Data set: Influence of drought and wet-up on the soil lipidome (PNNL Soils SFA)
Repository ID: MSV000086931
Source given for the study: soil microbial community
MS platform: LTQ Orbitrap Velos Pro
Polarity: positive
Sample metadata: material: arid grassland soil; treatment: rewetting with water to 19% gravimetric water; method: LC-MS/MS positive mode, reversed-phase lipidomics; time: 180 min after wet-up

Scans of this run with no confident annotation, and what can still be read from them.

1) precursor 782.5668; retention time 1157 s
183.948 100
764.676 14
Best ion formula, uncertain: C44H81NO8P+. Much of the strong signal is not assigned to this ion.

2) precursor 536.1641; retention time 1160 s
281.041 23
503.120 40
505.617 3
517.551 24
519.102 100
Likely siloxane background ion. This scan alone may not settle the call.

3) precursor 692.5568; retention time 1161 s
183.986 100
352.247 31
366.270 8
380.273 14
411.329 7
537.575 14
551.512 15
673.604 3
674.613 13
Best ion formula, uncertain: C38H79NO7P+. Much of the strong signal is not assigned to this ion.

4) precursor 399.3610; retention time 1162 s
95.085 2 = C7H11+
97.064 26 = C6H9O+
109.064 30 = C7H9O+
109.101 3 = C8H13+
123.080 4 = C8H11O+
149.132 2 = C11H17+
163.111 2 = C11H15O+
163.148 2 = C12H19+
177.127 3 = C12H17O+
241.195 3 = C18H25+
255.210 3 = C19H27+
303.304 3 = C22H39+
381.351 16 = C28H45+
399.361 100 = precursor
[M+H]+ of C28H46O; best candidate, uncertain: campest-4-en-3-one, CC(C)C(C)CCC(C)C1CCC2C3CCC4=CC(=O)CCC4(C)C3CCC12C. Likely class: Steroids and steroid derivatives.
Chance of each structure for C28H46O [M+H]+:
  campest-4-en-3-one, CC(C)C(C)CCC(C)C1CCC2C3CCC4=CC(=O)CCC4(C)C3CCC12C 0.67
  CCC(C)CCCC(C)C1CCC2C3CCC4=CC(=O)CCC4(C)C3CCC12C 0.03
  not listed 0.30

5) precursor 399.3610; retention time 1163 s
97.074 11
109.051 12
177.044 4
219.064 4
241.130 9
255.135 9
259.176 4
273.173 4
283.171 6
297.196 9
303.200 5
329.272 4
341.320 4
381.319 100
Composition C28H47O+; not identified further. This scan alone may not settle the call. Much of the strong signal is not assigned to this ion.

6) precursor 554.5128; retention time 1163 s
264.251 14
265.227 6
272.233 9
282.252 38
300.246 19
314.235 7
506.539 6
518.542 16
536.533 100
Composition C34H68NO4+; not identified further. This scan alone may not settle the call. Much of the strong signal is not assigned to this ion.

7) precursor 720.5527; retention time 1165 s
184.043 100
378.325 50
379.332 17 = C21H48O3P+
396.358 3
437.423 10
438.452 4
579.611 4
701.687 6
702.677 13
Composition C39H79NO8P+; not identified further. Likely class: Glycerophospholipids. This scan alone may not settle the call.

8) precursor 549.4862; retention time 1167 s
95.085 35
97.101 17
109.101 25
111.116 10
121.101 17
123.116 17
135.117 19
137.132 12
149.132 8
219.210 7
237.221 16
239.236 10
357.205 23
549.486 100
By mass alone: 149.132 C11H17+, 137.132 C10H17+, 135.117 C10H15+, 123.116 C9H15+, 121.101 C9H13+, 111.116 C8H15+, 109.101 C8H13+, 97.101 C7H13+, 95.085 C7H11+. Formula: undetermined. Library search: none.

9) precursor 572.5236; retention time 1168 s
252.268 10 = C17H34N+
264.268 41 = C18H34N+
265.252 19 = C18H33O+
270.279 4
272.258 13 = C16H34NO2+
282.278 100 = C18H36NO+
300.289 49 = C18H38NO2+
314.269 3
318.299 7 = C18H40NO3+
518.493 5 = C34H64NO2+
536.502 33 = C34H66NO3+
554.513 79 = C34H68NO4+
Tentatively the lipid Cer 34:0;O4 (C34H69NO5, [M+H]+).

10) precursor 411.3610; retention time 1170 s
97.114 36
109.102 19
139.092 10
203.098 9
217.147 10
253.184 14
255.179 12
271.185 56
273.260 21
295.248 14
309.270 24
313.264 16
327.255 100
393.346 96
Best ion formula, uncertain: C29H47O+. This scan alone may not settle the call. Much of the strong signal is not assigned to this ion.

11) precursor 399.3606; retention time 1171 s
95.085 2 = C7H11+
97.064 31 = C6H9O+
109.064 33 = C7H9O+
109.101 2 = C8H13+
123.080 4 = C8H11O+
123.116 1 = C9H15+
149.132 1 = C11H17+
163.111 2 = C11H15O+
201.163 1 = C15H21+
241.195 3 = C18H25+
255.210 3 = C19H27+
273.220 1 = C19H29O+
381.351 14 = C28H45+
399.361 100 = precursor
[M+H]+ of C28H46O; best candidate, uncertain: campest-4-en-3-one, CC(C)C(C)CCC(C)C1CCC2C3CCC4=CC(=O)CCC4(C)C3CCC12C. Likely class: Steroids and steroid derivatives.
Chance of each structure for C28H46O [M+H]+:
  campest-4-en-3-one, CC(C)C(C)CCC(C)C1CCC2C3CCC4=CC(=O)CCC4(C)C3CCC12C 0.68
  CCC(C)CCCC(C)C1CCC2C3CCC4=CC(=O)CCC4(C)C3CCC12C 0.03
  not listed 0.29

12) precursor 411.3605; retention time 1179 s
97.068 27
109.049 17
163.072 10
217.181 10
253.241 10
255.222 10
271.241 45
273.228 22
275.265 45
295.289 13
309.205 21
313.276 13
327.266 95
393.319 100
Composition C29H47O+; not identified further. This scan alone may not settle the call. Much of the strong signal is not assigned to this ion.

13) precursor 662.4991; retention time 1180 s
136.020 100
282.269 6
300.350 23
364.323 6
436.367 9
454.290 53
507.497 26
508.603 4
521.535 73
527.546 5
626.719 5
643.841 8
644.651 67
Likely inorganic or metal-containing ion. This scan alone may not settle the call.

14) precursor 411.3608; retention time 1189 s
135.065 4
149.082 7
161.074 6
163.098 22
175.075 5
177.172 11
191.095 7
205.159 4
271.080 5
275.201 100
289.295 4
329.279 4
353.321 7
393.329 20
Composition C29H47O+; not identified further. This scan alone may not settle the call. Much of the strong signal is not assigned to this ion.

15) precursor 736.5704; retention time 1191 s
184.037 4
259.309 6
276.260 9
280.239 8
376.349 3
394.330 8 = C24H44NO3+
510.586 3
538.593 60
544.545 4
556.563 100 = C35H74NO3+
557.211 3
558.571 23
574.544 40 = C42H70+•
718.663 8
Likely formula C43H77NO8 ([M+H]+, ion C43H78NO8+). Likely class: Sphingolipids. This scan alone may not settle the call.

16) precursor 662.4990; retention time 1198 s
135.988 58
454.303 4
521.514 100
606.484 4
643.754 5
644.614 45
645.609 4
Likely inorganic or metal-containing ion. This scan alone may not settle the call.

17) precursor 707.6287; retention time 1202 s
115.086 5 = C5H11N2O+
116.070 4 = C5H10NO2+
132.102 1
166.072 18
167.076 2
184.073 3 = C9H12O4+•
366.299 23 = C22H40NO3+
377.315 2 = C23H41N2O2+
378.299 3 = C23H40NO3+
384.310 1 = C22H42NO4+
395.326 1 = C23H43N2O3+
406.331 2 = C25H44NO3+
425.373 5 = C25H49N2O3+
707.627 100 = precursor
Best ion formula, uncertain: C43H83N2O5+.
Chance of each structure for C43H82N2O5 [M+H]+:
  CCCCCCCCC=CCCCCCCCC(=O)OC(CCCCCCCCCCC)CCCCCCCC(=O)NC(CCCN)C(=O)O 0.41
  CCCCCCCCC=CC(CCCCCCC(=O)NC(CCCN)C(=O)O)OC(=O)CCCCCCCCCCCCCCCCCCC 0.05
  not listed 0.54

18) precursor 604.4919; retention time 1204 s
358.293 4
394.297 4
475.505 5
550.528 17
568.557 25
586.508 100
Composition C37H66NO5+; not identified further. This scan alone may not settle the call. Much of the strong signal is not assigned to this ion.

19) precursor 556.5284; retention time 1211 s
252.268 4 = C17H34N+
256.263 15 = C16H34NO+
264.268 34 = C18H34N+
265.252 12 = C18H33O+
282.279 55 = C18H36NO+
283.263 3
284.294 4
300.289 57 = C18H38NO2+
311.294 84 = C20H39O2+
318.299 23 = C18H40NO3+
520.508 21 = C34H66NO2+
538.518 100 = C34H68NO3+
556.530 15 = precursor
Likely formula C34H69NO4 ([M+H]+, ion C34H70NO4+). Likely class: Sphingolipids.

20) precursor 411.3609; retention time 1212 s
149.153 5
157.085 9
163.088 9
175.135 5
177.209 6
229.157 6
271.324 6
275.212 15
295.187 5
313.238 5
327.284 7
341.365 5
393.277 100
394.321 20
Best ion formula, uncertain: C29H47O+. This scan alone may not settle the call.

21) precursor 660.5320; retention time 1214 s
95.085 58 = C7H11+
97.101 100 = C7H13+
98.984 10 = H4O4P+
109.101 52 = C8H13+
111.116 68 = C8H15+
123.117 37 = C9H15+
125.132 22 = C9H17+
137.132 20 = C10H17+
142.026 9 = C2H9NO4P+
151.148 11 = C11H19+
155.010 20 = C3H8O5P+
173.021 23 = C3H10O6P+
261.257 9 = C19H33+
279.268 22 = C19H35O+
Best ion formula, uncertain: C37H75NO6P+. Likely class: Glycerophospholipids.

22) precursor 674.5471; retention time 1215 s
95.085 39 = C7H11+
97.101 50 = C7H13+
109.101 27 = C8H13+
111.116 27 = C8H15+
121.101 7 = C9H13+
123.116 13 = C9H15+
135.116 11 = C10H15+
137.132 8 = C10H17+
138.031 52 = C3H9NO3P+
156.042 100 = C3H11NO4P+
279.269 12
311.257 29 = C19H35O3+
322.274 8 = C20H36NO2+
325.273 31 = C20H37O3+
Likely formula C38H76NO6P ([M+H]+, ion C38H77NO6P+).

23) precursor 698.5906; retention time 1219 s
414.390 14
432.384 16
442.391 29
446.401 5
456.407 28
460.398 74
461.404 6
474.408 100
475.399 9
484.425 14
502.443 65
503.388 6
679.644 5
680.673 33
Composition C41H80NO7+; not identified further. This scan alone may not settle the call.

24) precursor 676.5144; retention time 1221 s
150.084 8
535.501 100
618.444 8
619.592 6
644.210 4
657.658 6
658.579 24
Likely inorganic or metal-containing ion. This scan alone may not settle the call.

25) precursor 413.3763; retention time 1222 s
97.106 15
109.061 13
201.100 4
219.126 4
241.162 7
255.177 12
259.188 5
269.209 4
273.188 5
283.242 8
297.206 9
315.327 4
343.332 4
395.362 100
Best ion formula, uncertain: C29H49O+.

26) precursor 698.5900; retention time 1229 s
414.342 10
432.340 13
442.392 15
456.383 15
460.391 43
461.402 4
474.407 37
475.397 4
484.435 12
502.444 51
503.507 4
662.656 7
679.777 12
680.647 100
Composition C41H80NO7+; not identified further. This scan alone may not settle the call.

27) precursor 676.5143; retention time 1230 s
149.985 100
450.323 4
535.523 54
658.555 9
Likely inorganic or metal-containing ion.

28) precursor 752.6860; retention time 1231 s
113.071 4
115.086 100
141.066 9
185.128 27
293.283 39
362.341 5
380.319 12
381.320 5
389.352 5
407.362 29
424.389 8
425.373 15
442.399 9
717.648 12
Neutral losses: H2O + NH3 to 717.648. By mass alone: 141.066 C6H9N2O2+, 115.086 C5H11N2O+. Formula: undetermined. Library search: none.

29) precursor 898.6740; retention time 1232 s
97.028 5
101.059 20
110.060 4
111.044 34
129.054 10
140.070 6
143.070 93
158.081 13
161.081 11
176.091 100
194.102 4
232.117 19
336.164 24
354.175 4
By mass alone: 161.081 C7H13O4+, 158.081 C7H12NO3+, 143.070 C7H11O3+, 140.070 C7H10NO2+, 129.054 C6H9O3+, 111.044 C6H7O2+, 101.059 C5H9O2+. Formula: undetermined. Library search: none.
